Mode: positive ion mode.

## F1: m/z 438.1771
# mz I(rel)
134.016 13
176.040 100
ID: Ranked ion formulas (unconfirmed): C20H29N3O6P+ (100% of fragment height). It comes off at 337 s.

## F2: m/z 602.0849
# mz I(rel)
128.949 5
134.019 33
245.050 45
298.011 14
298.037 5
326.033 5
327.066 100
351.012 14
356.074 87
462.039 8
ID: Ranked ion formulas (unconfirmed): C18H25N3O18P+ (90% of fragment height). It comes off at 333 s.

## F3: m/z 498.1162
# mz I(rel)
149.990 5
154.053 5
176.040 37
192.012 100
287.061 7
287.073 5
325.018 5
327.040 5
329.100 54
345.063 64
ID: Unknown. It comes off at 336 s.

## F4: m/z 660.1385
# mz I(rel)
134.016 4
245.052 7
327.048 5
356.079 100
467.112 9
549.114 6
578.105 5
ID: Ranked ion formulas (unconfirmed): C19H35NO22P+ (96% of fragment height). It comes off at 333 s.

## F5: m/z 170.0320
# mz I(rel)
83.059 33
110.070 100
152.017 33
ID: Composition C4H9KN3O2+; not identified further. Another ion of the same compound would help confirm this. It comes off at 335 s.

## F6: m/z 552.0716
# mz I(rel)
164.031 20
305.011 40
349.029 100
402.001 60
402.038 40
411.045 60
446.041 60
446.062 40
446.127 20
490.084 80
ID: Ranked ion formulas (unconfirmed): C31H19FNO4S2+ (100% of fragment height). It comes off at 343 s.

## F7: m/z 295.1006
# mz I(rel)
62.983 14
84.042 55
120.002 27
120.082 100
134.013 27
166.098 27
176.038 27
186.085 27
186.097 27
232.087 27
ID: No annotation. It comes off at 346 s.

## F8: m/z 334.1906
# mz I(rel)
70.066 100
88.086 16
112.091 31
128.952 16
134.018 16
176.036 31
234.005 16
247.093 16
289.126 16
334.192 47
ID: By mass alone: 88.086 C3H10N3+, 70.066 C4H8N+. Often a marker: 70.066 (proline immonium); isomers are possible. It comes off at 341 s.

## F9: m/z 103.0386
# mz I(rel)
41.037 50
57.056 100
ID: Tentative composition C4H7O3+. A better scan would help confirm this. Much of the strong signal is not assigned to this ion. It comes off at 342 s.

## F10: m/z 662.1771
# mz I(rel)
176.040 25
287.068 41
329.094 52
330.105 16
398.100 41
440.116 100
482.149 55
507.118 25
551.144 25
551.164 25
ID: Ranked ion formulas (unconfirmed): C34H33NO11P+ (100% of fragment height). It comes off at 338 s.

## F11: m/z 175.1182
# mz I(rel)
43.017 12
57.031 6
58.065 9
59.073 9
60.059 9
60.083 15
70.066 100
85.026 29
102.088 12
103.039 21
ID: [M+H]+ of C6H14N4O2; best candidate, uncertain: Arginine, NC(N)=NCCCC(N)C(=O)O. Class: Carboxylic acids and derivatives. (p = 0.67). It comes off at 343 s.
Candidates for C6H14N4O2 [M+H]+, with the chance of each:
Arginine, NC(N)=NCCCC(N)C(=O)O 0.67
something else 0.33

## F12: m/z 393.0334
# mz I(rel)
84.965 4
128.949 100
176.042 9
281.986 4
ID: Likely inorganic or metal-containing ion. (p = 0.65). It comes off at 339 s.

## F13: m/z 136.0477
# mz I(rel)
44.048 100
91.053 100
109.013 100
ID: Composition C4H7N3NaO+; not identified further. Another ion of the same compound would help confirm this. Much of the strong signal is not assigned to this ion. It comes off at 334 s.

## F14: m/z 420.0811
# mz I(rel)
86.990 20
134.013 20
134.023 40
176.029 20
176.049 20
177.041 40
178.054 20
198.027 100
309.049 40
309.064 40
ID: Ranked ion formulas (unconfirmed): C18H18ClF3NO5+ (100% of fragment height); C19H13F3N3O5+ (100% of fragment height). It comes off at 338 s.

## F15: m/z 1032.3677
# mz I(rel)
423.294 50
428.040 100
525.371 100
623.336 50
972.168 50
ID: Ion C39H69N7O17P3S+, likely [M+H]+ of C39H68N7O17P3S; structure open. It comes off at 340 s.

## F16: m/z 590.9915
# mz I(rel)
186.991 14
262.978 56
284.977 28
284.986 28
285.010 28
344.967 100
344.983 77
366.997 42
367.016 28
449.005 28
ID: Ranked ion formulas (unconfirmed): C20H17O17P2+ (95% of fragment height). It comes off at 326 s.

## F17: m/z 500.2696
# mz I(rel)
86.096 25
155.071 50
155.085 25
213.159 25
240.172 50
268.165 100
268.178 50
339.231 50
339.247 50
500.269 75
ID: By mass alone: 155.085 C12H11+, 86.096 C5H12N+. Often a marker: 86.096 (leucine or isoleucine immonium); isomers are possible. It comes off at 345 s.

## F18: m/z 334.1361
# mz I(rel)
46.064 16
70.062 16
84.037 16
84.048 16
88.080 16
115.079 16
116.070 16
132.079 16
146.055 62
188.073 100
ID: Tentative composition C16H20N3O5+. Much of the strong signal is not assigned to this ion. It comes off at 344 s.

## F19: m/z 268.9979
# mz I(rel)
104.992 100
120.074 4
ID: Reads as salt cluster ion (C6H9O6Na4+). A better scan would help confirm this. (p = 0.95). It comes off at 340 s.

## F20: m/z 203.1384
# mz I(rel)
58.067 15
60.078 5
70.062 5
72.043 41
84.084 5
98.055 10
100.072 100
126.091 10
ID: Composition C9H19N2O3+; not identified further. Another ion of the same compound would help confirm this. Much of the strong signal is not assigned to this ion. It comes off at 343 s.

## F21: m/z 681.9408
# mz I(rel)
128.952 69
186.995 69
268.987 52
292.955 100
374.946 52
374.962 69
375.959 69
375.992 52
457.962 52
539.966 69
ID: Likely inorganic or metal-containing ion. (p = 0.65). It comes off at 330 s.

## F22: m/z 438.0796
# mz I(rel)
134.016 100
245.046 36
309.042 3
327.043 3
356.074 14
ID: Ranked ion formulas (unconfirmed): C15H21NO12P+ (100% of fragment height). It comes off at 333 s.

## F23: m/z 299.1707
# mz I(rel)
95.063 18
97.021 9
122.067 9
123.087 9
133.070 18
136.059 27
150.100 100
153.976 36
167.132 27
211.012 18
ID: Ranked ion formulas (unconfirmed): C11H28N2O5P+ (68% of fragment height). It comes off at 345 s.

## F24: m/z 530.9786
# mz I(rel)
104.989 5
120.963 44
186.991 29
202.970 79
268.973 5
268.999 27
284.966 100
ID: Likely inorganic or metal-containing ion. (p = 0.80). It comes off at 327 s.

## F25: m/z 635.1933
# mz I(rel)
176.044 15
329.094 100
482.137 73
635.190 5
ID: Ranked ion formulas (unconfirmed): C28H36NaO15+ (100% of fragment height). It comes off at 336 s.

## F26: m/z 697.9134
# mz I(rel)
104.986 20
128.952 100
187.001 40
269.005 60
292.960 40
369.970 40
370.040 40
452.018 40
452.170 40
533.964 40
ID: Likely inorganic or metal-containing ion. (p = 0.65) The spectrum may be mixed. It comes off at 330 s.

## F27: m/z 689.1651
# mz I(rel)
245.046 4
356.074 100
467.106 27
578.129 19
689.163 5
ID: Ranked ion formulas (unconfirmed): C32H33O17+ (100% of fragment height). It comes off at 333 s.

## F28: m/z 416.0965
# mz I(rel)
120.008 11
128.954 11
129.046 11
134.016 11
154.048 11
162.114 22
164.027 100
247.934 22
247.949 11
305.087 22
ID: Ranked ion formulas (unconfirmed): C12H24N3O9P2+ (100% of fragment height). It comes off at 342 s.

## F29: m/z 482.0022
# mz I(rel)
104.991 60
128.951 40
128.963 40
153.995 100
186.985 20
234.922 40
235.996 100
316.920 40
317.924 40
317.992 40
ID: Likely inorganic or metal-containing ion. (p = 0.65). It comes off at 331 s.

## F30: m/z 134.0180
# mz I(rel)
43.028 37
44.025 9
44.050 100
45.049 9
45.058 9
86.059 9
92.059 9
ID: Not annotated. It comes off at 337 s.

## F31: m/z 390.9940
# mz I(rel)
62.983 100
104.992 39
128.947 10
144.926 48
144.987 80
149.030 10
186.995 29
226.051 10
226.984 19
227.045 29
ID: Likely inorganic or metal-containing ion. (p = 0.80). It comes off at 326 s.

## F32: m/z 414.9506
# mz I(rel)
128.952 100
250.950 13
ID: Likely inorganic or metal-containing ion. A better scan would help confirm this. (p = 0.78). It comes off at 327 s.

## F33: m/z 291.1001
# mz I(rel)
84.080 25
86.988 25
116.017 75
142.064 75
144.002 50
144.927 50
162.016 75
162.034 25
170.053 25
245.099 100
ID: Composition C11H19N2O5S+; not identified further. A better scan would help confirm this. It comes off at 330 s.

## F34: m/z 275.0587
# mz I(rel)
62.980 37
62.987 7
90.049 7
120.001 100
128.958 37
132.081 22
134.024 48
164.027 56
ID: Ranked ion formulas (unconfirmed): C12H11N4O2S+ (68% of fragment height). By mass alone: 132.081 C9H10N+. It comes off at 342 s.

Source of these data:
Source: Homo sapiens
Instrument: ABI Sciex 6600 TripleTOF
Strain: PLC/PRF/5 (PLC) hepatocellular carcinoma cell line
Genotype: circLARP2 knockout
Material: Cultured cells
Run details: chromatography: HILIC; ACQUITY UPLC BEH Amide (100 x 2.1mm,1.7um)
Data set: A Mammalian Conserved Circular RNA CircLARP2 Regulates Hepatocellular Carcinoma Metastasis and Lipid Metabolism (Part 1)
